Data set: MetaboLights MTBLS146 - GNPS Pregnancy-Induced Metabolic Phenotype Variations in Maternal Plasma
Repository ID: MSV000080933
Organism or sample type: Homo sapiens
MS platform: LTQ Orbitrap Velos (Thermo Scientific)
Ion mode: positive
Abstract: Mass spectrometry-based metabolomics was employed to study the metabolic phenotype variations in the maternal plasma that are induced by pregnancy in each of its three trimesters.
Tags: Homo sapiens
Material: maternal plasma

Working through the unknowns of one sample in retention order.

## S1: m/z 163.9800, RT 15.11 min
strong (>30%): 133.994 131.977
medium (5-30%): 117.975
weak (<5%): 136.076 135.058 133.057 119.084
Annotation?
Reads as inorganic or metal-containing ion. This scan alone may not settle the call. Estimated probability 0.78.

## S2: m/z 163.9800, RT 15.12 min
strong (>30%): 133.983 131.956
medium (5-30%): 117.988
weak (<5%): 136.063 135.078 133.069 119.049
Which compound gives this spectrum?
Reads as inorganic or metal-containing ion. This scan alone may not settle the call. Estimated probability 0.78.

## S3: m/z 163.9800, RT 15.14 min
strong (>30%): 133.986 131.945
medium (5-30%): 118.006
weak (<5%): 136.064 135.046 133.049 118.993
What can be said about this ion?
Probably not a sample metabolite as such: iron adduct ion, FeC6H6NO+. This scan alone may not settle the call. Estimated probability 0.89.

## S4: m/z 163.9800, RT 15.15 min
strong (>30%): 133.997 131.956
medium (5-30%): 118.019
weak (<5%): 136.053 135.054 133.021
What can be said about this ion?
Reads as inorganic or metal-containing ion. This scan alone may not settle the call. Estimated probability 0.78.

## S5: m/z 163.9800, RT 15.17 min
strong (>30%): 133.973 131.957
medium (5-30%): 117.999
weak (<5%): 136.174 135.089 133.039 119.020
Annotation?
Reads as inorganic or metal-containing ion. This scan alone may not settle the call. Estimated probability 0.78.

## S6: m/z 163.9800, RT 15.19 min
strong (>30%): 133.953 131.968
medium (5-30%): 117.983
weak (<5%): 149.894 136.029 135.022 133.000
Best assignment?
Reads as inorganic or metal-containing ion. This scan alone may not settle the call. Estimated probability 0.78.

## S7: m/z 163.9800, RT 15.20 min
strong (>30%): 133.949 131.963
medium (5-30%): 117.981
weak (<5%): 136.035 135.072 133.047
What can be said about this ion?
Reads as inorganic or metal-containing ion. This scan alone may not settle the call. Estimated probability 0.78.

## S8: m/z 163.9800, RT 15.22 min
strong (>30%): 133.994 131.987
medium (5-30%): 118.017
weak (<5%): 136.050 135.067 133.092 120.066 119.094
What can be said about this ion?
Reads as inorganic or metal-containing ion. This scan alone may not settle the call. Estimated probability 0.78.

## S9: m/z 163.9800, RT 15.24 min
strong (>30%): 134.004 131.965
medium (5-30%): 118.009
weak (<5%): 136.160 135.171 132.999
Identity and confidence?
Reads as inorganic or metal-containing ion. This scan alone may not settle the call. Estimated probability 0.78.

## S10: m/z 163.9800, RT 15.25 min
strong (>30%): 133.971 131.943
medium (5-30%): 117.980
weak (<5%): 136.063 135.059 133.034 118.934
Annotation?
Reads as inorganic or metal-containing ion. This scan alone may not settle the call. Estimated probability 0.78.

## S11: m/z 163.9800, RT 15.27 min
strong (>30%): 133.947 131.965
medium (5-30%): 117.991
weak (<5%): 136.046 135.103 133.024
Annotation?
Reads as inorganic or metal-containing ion. Estimated probability 0.80.

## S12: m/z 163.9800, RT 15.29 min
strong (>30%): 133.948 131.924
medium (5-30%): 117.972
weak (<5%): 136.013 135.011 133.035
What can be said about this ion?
Reads as inorganic or metal-containing ion. This scan alone may not settle the call. Estimated probability 0.78.

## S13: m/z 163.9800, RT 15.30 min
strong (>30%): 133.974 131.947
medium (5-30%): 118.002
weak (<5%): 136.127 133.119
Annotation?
Probably not a sample metabolite as such: iron adduct ion, FeC6H6NO+. This scan alone may not settle the call. Estimated probability 0.89.

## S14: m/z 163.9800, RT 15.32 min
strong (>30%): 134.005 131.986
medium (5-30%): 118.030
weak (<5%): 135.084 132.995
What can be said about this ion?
Reads as inorganic or metal-containing ion. This scan alone may not settle the call. Estimated probability 0.78.

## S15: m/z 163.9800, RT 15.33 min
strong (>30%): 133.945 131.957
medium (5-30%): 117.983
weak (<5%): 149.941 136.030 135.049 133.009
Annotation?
Reads as inorganic or metal-containing ion. This scan alone may not settle the call. Estimated probability 0.78.

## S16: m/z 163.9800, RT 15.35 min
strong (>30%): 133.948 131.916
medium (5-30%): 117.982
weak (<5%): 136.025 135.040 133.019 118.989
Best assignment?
Reads as inorganic or metal-containing ion. This scan alone may not settle the call. Estimated probability 0.78.

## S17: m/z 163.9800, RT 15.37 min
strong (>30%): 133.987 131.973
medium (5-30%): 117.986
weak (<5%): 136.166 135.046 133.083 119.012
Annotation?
Reads as inorganic or metal-containing ion. This scan alone may not settle the call. Estimated probability 0.78.

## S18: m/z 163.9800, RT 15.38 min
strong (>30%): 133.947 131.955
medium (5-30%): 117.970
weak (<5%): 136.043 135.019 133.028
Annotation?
Reads as inorganic or metal-containing ion. This scan alone may not settle the call. Estimated probability 0.78.

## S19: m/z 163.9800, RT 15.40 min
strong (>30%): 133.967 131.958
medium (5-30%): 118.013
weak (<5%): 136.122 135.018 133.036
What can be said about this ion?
Reads as inorganic or metal-containing ion. This scan alone may not settle the call. Estimated probability 0.78.
